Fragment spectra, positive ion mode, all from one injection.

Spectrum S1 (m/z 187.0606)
61.0287 175 C2H5O2+
69.0336 999 C4H5O+
72.0808 193
81.0335 115 C5H5O+
83.0492 686 C5H7O+
99.0441 404 C5H7O2+
111.0441 353 C6H7O2+
129.0546 985 C6H9O3+
130.0499 254
147.0652 107
Best ion formula, uncertain: C8H11O5+. A better scan would help confirm this. Elutes at 0.3 min.

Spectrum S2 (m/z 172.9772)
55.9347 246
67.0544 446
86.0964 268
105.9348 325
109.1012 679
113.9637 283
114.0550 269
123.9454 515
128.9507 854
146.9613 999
Probably not a sample metabolite as such: iron adduct ion, FeC4H7NO3+. Elutes at 0.3 min.

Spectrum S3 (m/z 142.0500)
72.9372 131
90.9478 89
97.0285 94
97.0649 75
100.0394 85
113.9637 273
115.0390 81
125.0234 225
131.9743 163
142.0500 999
Composition C6H8NO3+; not identified further. A better scan would help confirm this. Elutes at 0.4 min.

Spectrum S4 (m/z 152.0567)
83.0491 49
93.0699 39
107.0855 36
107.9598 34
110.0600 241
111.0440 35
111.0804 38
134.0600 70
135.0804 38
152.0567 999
Best ion formula, uncertain: C5H6N5O+. Elutes at 0.4 min.

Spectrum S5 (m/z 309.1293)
95.0854 25
136.0619 999 C5H6N5+
212.9716 48
226.9513 43
230.9823 63
245.0475 23
268.1042 202 C10H14N5O4+
286.0861 21
291.1955 26
309.1308 478 precursor
Best ion formula, uncertain: C12H17N6O4+. The call may need more than this one scan. Elutes at 0.4 min.
Ranked candidates for C12H16N6O4 [M+H]+: NECA, CCNC(=O)C1OC(n2cnc3c(N)ncnc32)C(O)C1O 0.15; none of these 0.85

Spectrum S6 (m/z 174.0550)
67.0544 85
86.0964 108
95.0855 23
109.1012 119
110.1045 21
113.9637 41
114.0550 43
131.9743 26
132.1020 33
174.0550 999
Best ion formula, uncertain: C10H8NO2+. A better scan would help confirm this. Elutes at 0.4 min.

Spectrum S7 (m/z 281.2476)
69.0700 300 C5H9+
81.0699 183 C6H9+
83.0855 310 C6H11+
95.0855 214 C7H11+
97.1012 322 C7H13+
109.1012 146 C8H13+
111.1168 159 C8H15+
136.0618 999
245.2264 232 C18H29+
263.2370 194 C18H31O+
Composition C18H33O2+; not identified further. Elutes at 0.4 min.

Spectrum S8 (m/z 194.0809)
81.0699 168 C6H9+
109.0648 146 C7H9O+
112.0757 133 C6H10NO+
122.0965 134 C8H12N+
123.0440 207 C7H7O2+
137.0598 381 C8H9O2+
140.0342 132 C6H6NO3+
150.0913 344 C9H12NO+
178.0862 999
179.0702 144
Composition C10H12NO3+; not identified further. Elutes at 0.4 min.

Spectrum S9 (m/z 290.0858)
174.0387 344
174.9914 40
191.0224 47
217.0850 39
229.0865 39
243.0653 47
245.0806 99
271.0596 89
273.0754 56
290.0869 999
Likely formula C10H13N5O4 ([M+Na]+, ion C10H13N5NaO4+). Elutes at 0.4 min.

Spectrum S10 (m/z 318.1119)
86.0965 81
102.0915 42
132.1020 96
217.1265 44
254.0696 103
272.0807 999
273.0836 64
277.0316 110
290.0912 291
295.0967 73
Fragments with one fitting formula: 132.1020 C6H14NO2+, 86.0965 C5H12N+. Elutes at 0.4 min.

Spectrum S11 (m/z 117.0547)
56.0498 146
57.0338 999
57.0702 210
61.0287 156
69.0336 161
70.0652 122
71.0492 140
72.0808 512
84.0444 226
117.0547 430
Losses from the precursor: CH2O2 to 71.0492, C2H4O2 to 57.0338. Fragments with one fitting formula: 71.0492 C4H7O+, 69.0336 C4H5O+, 61.0287 C2H5O2+, 57.0702 C4H9+, 57.0338 C3H5O+, 56.0498 C3H6N+. Elutes at 0.4 min.

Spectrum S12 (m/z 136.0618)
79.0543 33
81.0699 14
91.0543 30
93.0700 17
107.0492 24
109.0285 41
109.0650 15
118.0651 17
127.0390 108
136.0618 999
Best ion formula, uncertain: C5H6N5+. Elutes at 0.4 min.

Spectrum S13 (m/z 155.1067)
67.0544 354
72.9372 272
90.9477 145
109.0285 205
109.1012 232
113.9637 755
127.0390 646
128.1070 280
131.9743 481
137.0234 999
Composition C9H15O2+; not identified further. Much of the strong signal is not assigned to this ion. Elutes at 0.4 min.

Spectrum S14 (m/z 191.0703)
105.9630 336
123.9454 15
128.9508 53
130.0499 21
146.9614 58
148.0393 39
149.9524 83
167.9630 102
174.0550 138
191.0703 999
Best ion formula, uncertain: C11H11O3+. A better scan would help confirm this. Elutes at 0.4 min.

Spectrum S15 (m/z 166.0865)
84.9597 249
102.9703 70
107.0491 26
120.0808 999 C8H10N+
120.9808 37
121.0841 56
131.0492 37
143.9964 26
149.0599 26
166.0862 93 precursor
Tentatively Phenylalanine, NC(Cc1ccccc1)C(=O)O (C9H11NO2, [M+H]+). Elutes at 0.4 min.
Ranked candidates for C9H11NO2 [M+H]+: Phenylalanine, NC(Cc1ccccc1)C(=O)O 0.61; none of these 0.39

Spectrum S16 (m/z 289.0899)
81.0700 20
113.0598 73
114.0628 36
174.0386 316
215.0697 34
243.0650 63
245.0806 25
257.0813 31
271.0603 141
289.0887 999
Best ion formula, uncertain: C15H14NO5+. What was isolated is the M+1 isotope of that ion. Elutes at 0.4 min.

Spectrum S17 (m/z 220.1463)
57.0702 24 C4H9+
80.0262 194 C2H7ClN+
81.0699 19
85.0648 43 C5H9O+
120.0575 594 C5H11ClN+
121.0606 18
123.1168 56 C9H15+
164.0837 41 C7H15ClNO+
175.0750 26
220.1463 999 precursor
Likely formula C11H22ClNO ([M+H]+, ion C11H23ClNO+). Elutes at 0.4 min.
Ranked candidates for C11H22ClNO [M+H]+: CC1(C)CC(O)CC(C)(C)N1CCCl (in silico) 0.18; none of these 0.82

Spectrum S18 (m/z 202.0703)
60.0447 124 C2H6NO+
86.0964 499 C5H12N+
96.0444 131 C5H6NO+
102.0914 273 C5H12NO+
113.0234 117 C5H5O3+
114.0550 187 C5H8NO2+
124.0394 125 C6H6NO2+
125.0234 122 C6H5O3+
142.0499 323 C6H8NO3+
202.0700 999 precursor
Best ion formula, uncertain: C8H12NO5+. Elutes at 0.5 min.
Ranked candidates for C8H13NO6 [M+H-H2O]+: CC(=O)NC1C(=O)OC(CO)C(O)C1O 0.17; none of these 0.83

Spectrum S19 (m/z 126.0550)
81.0335 25 C5H5O+
81.0699 31
84.0444 23 C4H6NO+
84.9597 59
98.0601 21 C5H8NO+
102.9703 15
108.0445 18 C6H6NO+
109.0285 37 C6H5O2+
110.0237 40 C5H4NO2+
126.0550 999 precursor
Composition C6H8NO2+; not identified further. Elutes at 0.5 min.

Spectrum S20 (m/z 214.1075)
57.0702 97 C4H9+
86.0964 104 C5H12N+
116.0706 99 C5H10NO2+
128.9508 113
139.0727 72
146.9614 103
165.0659 141
172.0968 999 C8H14NO3+
195.0766 92
214.1062 223 precursor
Likely formula C10H15NO4 ([M+H]+, ion C10H16NO4+). Elutes at 0.5 min.

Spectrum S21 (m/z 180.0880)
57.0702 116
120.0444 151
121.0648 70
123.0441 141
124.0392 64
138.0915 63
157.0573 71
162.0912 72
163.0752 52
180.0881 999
Best ion formula, uncertain: C7H10N5O+. The call may need more than this one scan. Elutes at 0.5 min.

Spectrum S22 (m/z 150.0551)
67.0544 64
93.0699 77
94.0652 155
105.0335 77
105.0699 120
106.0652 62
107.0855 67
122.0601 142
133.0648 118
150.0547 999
Composition C8H8NO2+; not identified further. Elutes at 0.5 min.

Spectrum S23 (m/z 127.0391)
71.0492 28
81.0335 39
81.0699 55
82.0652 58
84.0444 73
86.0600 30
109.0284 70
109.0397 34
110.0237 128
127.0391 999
Composition C6H7O3+; not identified further. Elutes at 0.5 min.

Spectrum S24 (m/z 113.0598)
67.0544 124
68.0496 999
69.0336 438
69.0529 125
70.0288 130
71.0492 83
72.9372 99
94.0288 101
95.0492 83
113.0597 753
Composition C6H9O2+; not identified further. Elutes at 0.5 min.

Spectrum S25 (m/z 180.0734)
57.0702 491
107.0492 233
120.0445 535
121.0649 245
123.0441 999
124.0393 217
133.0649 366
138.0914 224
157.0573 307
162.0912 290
Best ion formula, uncertain: C10H11O3+. What was isolated is the M+1 isotope of that ion. Elutes at 0.5 min.

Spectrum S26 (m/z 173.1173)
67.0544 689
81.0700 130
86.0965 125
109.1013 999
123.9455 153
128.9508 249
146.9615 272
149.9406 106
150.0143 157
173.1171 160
Losses from the precursor: CH2O2 + H2O to 109.1013. Fragments with one fitting formula: 109.1013 C8H13+, 81.0700 C6H9+, 67.0544 C5H7+. Elutes at 0.5 min.

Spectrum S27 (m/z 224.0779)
113.9638 43
122.0545 41
141.9587 44
149.0234 120
159.9691 67
184.0970 87
200.9724 41
206.0673 999 C8H8N5O2+
207.0701 53
224.0742 42
Likely formula C8H9N5O3 ([M+H]+, ion C8H10N5O3+). Elutes at 0.5 min.

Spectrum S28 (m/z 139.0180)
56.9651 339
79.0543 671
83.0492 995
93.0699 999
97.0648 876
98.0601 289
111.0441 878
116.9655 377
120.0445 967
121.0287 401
No annotation. Elutes at 0.5 min.

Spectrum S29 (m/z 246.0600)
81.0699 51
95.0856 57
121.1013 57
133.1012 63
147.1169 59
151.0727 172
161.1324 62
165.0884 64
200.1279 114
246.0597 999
Best ion formula, uncertain: C8H9N5NaO3+. This ion alone may not settle the call. Elutes at 0.5 min.

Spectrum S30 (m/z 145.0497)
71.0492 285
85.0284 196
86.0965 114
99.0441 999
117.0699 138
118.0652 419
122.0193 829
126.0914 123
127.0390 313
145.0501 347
Losses from the precursor: H2O to 127.0390, CH2O2 to 99.0441, C2H4O2 to 85.0284, C2H2O3 to 71.0492. Fragments with one fitting formula: 127.0390 C6H7O3+, 99.0441 C5H7O2+, 85.0284 C4H5O2+, 71.0492 C4H7O+. Elutes at 0.6 min.

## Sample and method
Sample origin: Alternaria
Acquired on: Q Exactive
Preparation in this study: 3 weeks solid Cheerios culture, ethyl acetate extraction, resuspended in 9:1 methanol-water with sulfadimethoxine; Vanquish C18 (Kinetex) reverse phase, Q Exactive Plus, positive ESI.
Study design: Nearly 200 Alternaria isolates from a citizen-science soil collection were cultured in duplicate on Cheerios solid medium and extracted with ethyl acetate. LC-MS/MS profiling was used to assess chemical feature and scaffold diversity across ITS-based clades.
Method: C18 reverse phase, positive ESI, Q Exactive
Material: fungal culture extract
Time: 3 weeks
Extract: ethyl acetate
Data set: Chemical and Genetic Fungal Diversity
Repository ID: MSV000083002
